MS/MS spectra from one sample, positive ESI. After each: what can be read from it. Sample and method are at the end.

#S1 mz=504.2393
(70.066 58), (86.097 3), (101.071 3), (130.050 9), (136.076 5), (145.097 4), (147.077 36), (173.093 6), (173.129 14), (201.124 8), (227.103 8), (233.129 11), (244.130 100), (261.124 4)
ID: Low-mass fragments fit 173.129 C8H17N2O2+, 173.093 C7H13N2O3+, 147.077 C5H11N2O3+, 130.050 C5H8NO3+, 70.066 C4H8N+. Commonly read as 70.066 (proline immonium), though other structures fit. Retention time: 4.3 min.

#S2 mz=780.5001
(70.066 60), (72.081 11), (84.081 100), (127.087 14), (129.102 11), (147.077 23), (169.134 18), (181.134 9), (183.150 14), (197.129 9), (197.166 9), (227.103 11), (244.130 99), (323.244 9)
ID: Low-mass fragments fit 169.134 C9H17N2O+, 147.077 C5H11N2O3+, 127.087 C6H11N2O+, 84.081 C5H10N+, 70.066 C4H8N+. Commonly read as 84.081 (lysine or pipecolate immonium), 70.066 (proline immonium), though other structures fit. Retention time: 4.3 min.

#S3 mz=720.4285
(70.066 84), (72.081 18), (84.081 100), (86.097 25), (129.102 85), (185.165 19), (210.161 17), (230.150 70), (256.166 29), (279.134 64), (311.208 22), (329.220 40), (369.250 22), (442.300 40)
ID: Tentatively CCC(C)C(NC(=O)C(NC(=O)C(CCCCN)NC(=O)C(N)C(C)O)C(C)C)C(=O)N1CCCC1C(=O)NC(Cc1ccc(O)cc1)C(=O)O or a related isomer (C35H57N7O9, [M+H]+). Likely class: Carboxylic acids and derivatives. Estimated probability 0.52. Retention time: 4.5 min.
Structure candidates for C35H57N7O9 [M+H]+, most likely first: CCC(C)C(NC(=O)C(NC(=O)C(CCCCN)NC(=O)C(N)C(C)O)C(C)C)C(=O)N1CCCC1C(=O)NC(Cc1ccc(O)cc1)C(=O)O (0.14) | something else (0.86)

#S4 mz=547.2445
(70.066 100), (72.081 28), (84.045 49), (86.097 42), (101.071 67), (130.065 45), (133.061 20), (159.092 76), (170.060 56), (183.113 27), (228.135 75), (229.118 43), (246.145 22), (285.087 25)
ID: Low-mass fragments fit 159.092 C10H11N2+, 130.065 C9H8N+, 101.071 C4H9N2O+, 84.045 C4H6NO+, 70.066 C4H8N+. Commonly read as 159.092 (tryptophan immonium), 130.065 (indole methylene), 84.045 (glutamate or glutamine fragment), though other structures fit. Retention time: 4.6 min.

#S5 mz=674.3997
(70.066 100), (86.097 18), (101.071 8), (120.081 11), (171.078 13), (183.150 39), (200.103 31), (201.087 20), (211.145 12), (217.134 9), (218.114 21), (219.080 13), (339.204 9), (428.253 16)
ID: Low-mass fragments fit 120.081 C8H10N+, 101.071 C4H9N2O+, 86.097 C5H12N+, 70.066 C4H8N+. Commonly read as 86.097 (leucine or isoleucine immonium), 70.066 (proline immonium), though other structures fit. Retention time: 5.0 min.

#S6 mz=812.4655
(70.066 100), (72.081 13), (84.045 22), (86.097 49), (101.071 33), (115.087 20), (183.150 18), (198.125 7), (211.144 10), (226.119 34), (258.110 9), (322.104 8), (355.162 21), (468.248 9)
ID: Low-mass fragments fit 115.087 C5H11N2O+, 101.071 C4H9N2O+, 86.097 C5H12N+, 84.045 C4H6NO+, 70.066 C4H8N+. Commonly read as 86.097 (leucine or isoleucine immonium), 84.045 (glutamate or glutamine fragment), 70.066 (proline immonium), though other structures fit. Retention time: 5.0 min.

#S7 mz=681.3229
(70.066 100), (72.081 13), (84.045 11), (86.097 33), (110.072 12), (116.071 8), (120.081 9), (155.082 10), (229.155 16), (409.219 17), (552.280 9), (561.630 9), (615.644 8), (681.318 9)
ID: Tentatively CC(NC(=O)C(N)C(C)C)C(=O)N1CCCC1C(=O)NC(Cc1ccccc1)C(=O)N1CCCC1C(=O)NC(CCC(=O)O)C(=O)O or a related isomer (C32H46N6O9, [M+Na]+). Likely class: Carboxylic acids and derivatives. This ion alone may not settle the call. Estimated probability 0.69. Retention time: 5.3 min.

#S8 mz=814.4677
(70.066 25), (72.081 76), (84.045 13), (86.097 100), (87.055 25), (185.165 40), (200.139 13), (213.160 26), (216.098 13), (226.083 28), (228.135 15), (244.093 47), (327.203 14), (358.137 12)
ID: Low-mass fragments fit 87.055 C3H7N2O+, 86.097 C5H12N+, 84.045 C4H6NO+, 72.081 C4H10N+, 70.066 C4H8N+. Commonly read as 86.097 (leucine or isoleucine immonium), 70.066 (proline immonium), though other structures fit. Retention time: 5.9 min.

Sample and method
Source given for the study: 818|Bacteroides thetaiotaomicron
Mass spectrometer: Q Exactive
Method: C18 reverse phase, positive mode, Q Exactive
Medium: PSB
Treatment: Cheese extract
Extract: C18 SPE, methanol-water (1:1)
Time: 0 h
Project: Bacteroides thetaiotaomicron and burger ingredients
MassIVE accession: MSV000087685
